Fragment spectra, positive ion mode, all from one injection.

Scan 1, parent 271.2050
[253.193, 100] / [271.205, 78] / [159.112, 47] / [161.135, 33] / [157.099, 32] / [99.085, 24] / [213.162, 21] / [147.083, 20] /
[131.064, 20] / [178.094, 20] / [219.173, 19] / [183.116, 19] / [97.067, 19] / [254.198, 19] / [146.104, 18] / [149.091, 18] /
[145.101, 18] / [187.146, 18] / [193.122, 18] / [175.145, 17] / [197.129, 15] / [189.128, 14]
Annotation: Fragments: 253.193 C19H25+, 219.173 C15H23O+, 213.162 C16H21+, 187.146 C14H19+, 183.116 C14H15+, 145.101 C11H13+. Ion formula C19H27O+; adduct and structure open. Some main peaks are unassigned, so the spectrum may be mixed. Eluted at 4.2 min.

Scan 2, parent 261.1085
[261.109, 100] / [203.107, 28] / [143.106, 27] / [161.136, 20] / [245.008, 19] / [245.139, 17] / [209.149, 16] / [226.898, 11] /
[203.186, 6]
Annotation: Ion formula probably C13H18NaO4+. This scan alone may not settle the call. Eluted at 4.2 min.

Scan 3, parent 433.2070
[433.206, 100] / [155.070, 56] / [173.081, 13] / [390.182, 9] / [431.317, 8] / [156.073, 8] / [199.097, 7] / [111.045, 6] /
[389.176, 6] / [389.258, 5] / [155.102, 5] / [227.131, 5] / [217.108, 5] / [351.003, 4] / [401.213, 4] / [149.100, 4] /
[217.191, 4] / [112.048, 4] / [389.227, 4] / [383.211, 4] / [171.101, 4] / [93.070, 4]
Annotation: [M+H]+ of C20H32O10; best candidate, uncertain: 1,4,7,14,17,20-hexaoxacyclohexacosane-8,13,21,26-tetrone, O=C1CCCCC(=O)OCCOCCOC(=O)CCCCC(=O)OCCOCCO1. Likely class: Carboxylic acids and derivatives. This scan alone may not settle the call. Eluted at 4.2 min.
Ranked candidates for C20H32O10 [M+H]+: 61% 1,4,7,14,17,20-hexaoxacyclohexacosane-8,13,21,26-tetrone, O=C1CCCCC(=O)OCCOCCOC(=O)CCCCC(=O)OCCOCCO1 | 39% none of these

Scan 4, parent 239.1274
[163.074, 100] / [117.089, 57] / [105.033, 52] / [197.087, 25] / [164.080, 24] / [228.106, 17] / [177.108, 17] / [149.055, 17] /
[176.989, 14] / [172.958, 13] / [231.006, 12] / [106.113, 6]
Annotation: Ion C13H19O4+, likely [M+H]+ of C13H18O4; structure open. This scan alone may not settle the call. Eluted at 4.2 min.
Ranked candidates for C13H18O4 [M+H]+: 37% 1-(2-hydroxypropoxy)propan-2-yl benzoate, CC(O)COCC(C)OC(=O)c1ccccc1 | 9% 1-(1-hydroxypropan-2-yloxy)propan-2-yl benzoate, CC(CO)OCC(C)OC(=O)c1ccccc1 | 54% none of these

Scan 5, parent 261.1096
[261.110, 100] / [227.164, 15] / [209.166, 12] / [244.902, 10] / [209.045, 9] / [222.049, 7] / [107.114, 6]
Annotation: Ion formula probably C13H18NaO4+. This scan alone may not settle the call. Eluted at 4.2 min.

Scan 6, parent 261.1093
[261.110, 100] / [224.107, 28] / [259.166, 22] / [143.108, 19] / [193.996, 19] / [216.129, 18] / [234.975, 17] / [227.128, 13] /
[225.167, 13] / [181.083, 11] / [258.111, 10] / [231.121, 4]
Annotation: Ion formula probably C13H18NaO4+. This scan alone may not settle the call. Eluted at 4.3 min.

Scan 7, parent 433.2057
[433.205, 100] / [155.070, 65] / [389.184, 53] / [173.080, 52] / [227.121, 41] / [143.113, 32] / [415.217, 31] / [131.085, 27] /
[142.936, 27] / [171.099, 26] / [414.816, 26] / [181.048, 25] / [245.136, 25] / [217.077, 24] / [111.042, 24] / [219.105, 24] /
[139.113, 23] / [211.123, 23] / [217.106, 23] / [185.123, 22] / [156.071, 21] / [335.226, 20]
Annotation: Ion formula C20H33O10+; adduct and structure open. This scan alone may not settle the call. Some main peaks are unassigned, so the spectrum may be mixed. Eluted at 4.3 min.

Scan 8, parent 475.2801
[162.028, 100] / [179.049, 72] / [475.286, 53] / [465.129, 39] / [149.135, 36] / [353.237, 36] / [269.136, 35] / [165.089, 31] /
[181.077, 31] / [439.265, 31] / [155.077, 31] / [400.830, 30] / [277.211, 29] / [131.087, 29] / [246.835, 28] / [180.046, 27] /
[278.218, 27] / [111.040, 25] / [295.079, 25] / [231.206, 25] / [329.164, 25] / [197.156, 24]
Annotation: Ion formula probably C23H43N2O6S+. This scan alone may not settle the call. Eluted at 4.3 min.

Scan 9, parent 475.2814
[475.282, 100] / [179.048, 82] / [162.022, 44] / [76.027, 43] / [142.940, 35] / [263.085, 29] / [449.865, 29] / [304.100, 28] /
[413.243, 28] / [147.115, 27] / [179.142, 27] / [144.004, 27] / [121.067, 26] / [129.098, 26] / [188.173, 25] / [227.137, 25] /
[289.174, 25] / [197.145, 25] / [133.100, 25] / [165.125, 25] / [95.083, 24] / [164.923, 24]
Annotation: Ion C23H43N2O6S+, likely [M+H]+ of C23H42N2O6S; structure open. Likely class: Carboxylic acids and derivatives. This scan alone may not settle the call. Eluted at 4.3 min.

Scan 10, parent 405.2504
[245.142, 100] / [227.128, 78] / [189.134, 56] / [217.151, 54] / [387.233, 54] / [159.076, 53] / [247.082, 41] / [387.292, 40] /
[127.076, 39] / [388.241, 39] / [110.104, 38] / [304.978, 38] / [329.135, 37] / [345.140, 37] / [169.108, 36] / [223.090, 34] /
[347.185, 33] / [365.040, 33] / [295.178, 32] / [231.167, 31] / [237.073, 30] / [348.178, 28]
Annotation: Ion formula C20H37O8+; adduct and structure open. This scan alone may not settle the call. Some main peaks are unassigned, so the spectrum may be mixed. Eluted at 4.3 min.

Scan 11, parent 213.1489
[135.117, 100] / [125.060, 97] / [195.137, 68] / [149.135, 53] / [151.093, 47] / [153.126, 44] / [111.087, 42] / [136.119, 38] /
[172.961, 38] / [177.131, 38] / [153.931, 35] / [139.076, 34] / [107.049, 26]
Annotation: Ion C12H21O3+, likely [M+H]+ of C12H20O3; structure open. Eluted at 4.4 min.
Ranked candidates for C12H20O3 [M+H]+: 43% Dihydrojasmonic Acid, CCCCCC1C(=O)CCC1CC(=O)O | 4% cucurbic acid, CCC=CCC1C(O)CCC1CC(=O)O | 3% 2-[(1R)-1-pentyl-6-oxabicyclo[3.1.0]hexan-2-yl]acetic acid, CCCCCC12OC1CCC2CC(=O)O | 50% none of these

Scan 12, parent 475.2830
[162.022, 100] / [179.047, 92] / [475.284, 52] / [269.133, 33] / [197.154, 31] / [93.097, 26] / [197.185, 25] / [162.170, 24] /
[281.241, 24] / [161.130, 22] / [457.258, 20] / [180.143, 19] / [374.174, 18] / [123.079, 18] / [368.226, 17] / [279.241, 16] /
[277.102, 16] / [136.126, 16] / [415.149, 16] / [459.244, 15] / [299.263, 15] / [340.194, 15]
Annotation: Ion C23H43N2O6S+, likely [M+H]+ of C23H42N2O6S; structure open. Likely class: Carboxylic acids and derivatives. This scan alone may not settle the call. Eluted at 4.4 min.

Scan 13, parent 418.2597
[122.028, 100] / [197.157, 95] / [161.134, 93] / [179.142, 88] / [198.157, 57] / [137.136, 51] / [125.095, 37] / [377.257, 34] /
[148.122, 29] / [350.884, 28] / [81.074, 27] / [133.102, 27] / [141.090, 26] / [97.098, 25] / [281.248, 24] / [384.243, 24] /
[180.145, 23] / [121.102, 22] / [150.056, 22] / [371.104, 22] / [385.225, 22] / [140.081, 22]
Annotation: Ion formula C21H40NO5S+; adduct and structure open. This scan alone may not settle the call. Eluted at 4.4 min.

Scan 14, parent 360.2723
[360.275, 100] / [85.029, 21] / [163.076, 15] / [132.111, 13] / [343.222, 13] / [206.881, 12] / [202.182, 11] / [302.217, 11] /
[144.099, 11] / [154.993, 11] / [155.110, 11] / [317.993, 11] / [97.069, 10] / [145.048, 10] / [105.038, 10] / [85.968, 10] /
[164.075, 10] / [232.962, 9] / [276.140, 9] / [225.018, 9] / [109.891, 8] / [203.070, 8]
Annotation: Ion formula probably C19H38NO5+. This scan alone may not settle the call. Eluted at 4.4 min.

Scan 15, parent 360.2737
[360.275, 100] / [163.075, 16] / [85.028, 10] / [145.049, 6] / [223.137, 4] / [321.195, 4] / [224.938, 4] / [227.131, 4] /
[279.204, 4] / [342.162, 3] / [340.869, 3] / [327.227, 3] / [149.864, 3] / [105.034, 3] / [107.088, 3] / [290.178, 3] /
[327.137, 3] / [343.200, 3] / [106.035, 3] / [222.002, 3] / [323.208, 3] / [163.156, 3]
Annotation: Ion formula probably C19H38NO5+. This scan alone may not settle the call. Eluted at 4.5 min.

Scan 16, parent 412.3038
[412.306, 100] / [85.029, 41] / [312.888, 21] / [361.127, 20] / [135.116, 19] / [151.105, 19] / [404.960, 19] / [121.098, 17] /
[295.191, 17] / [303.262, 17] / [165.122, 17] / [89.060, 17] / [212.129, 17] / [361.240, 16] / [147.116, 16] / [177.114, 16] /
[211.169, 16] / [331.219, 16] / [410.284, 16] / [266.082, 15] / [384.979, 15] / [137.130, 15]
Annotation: Ion formula probably C23H42NO5+. This scan alone may not settle the call. Some main peaks are unassigned, so the spectrum may be mixed. Eluted at 4.5 min.

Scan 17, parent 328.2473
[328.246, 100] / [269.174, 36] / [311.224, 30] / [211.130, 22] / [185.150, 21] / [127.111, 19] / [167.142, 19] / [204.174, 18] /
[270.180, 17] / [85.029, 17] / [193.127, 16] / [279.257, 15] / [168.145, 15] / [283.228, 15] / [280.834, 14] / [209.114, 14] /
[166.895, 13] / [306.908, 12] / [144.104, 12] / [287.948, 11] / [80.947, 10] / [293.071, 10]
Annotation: Ion formula probably C18H34NO4+. Eluted at 4.5 min.

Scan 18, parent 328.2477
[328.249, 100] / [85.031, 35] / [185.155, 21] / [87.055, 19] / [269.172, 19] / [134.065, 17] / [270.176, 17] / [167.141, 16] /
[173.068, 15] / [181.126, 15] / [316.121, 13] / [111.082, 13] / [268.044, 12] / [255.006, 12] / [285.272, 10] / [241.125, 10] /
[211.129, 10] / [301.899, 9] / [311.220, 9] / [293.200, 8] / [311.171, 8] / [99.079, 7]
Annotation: Peaks explained: 311.220 C18H31O4+, 269.172 C15H25O4+, 167.141 C11H19O+. Ion formula C18H34NO4+; adduct and structure open. Eluted at 4.6 min.

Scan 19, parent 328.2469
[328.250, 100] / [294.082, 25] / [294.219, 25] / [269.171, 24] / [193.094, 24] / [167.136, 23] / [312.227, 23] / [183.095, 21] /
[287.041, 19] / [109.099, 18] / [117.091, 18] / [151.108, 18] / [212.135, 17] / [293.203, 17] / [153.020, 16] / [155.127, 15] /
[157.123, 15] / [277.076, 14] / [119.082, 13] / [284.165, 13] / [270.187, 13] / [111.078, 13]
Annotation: Ion formula probably C18H34NO4+. This scan alone may not settle the call. Some main peaks are unassigned, so the spectrum may be mixed. Eluted at 4.6 min.

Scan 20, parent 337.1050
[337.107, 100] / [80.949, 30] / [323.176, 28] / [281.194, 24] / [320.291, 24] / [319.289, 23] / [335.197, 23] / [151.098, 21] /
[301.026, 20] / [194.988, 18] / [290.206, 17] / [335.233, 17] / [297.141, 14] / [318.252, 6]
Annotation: Ion formula probably C18H18NaO5+. This ion alone may not settle the call. Some main peaks are unassigned, so the spectrum may be mixed. Eluted at 4.7 min.

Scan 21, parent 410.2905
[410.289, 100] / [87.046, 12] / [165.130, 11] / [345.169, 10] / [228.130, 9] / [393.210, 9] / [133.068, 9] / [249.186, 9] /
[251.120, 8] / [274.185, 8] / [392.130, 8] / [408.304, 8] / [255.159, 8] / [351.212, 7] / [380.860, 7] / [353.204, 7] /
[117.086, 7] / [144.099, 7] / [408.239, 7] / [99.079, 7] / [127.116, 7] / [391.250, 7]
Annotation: Ion formula probably C23H40NO5+. Eluted at 4.7 min.

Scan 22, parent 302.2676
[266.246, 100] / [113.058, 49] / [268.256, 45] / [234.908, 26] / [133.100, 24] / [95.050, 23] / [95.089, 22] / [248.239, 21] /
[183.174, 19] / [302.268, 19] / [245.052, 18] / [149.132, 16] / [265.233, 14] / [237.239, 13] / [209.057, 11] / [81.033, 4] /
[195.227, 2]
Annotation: Ion formula probably C17H36NO3+. This scan alone may not settle the call. Eluted at 4.7 min.

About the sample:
Source: Homo sapiens
Acquired on: maXis
Sample: time: week 9; material: skin swab, Armpit; method: C18 positive ESI, maXis Q-TOF; treatment: personal products resumed; clinical group: healthy
Title: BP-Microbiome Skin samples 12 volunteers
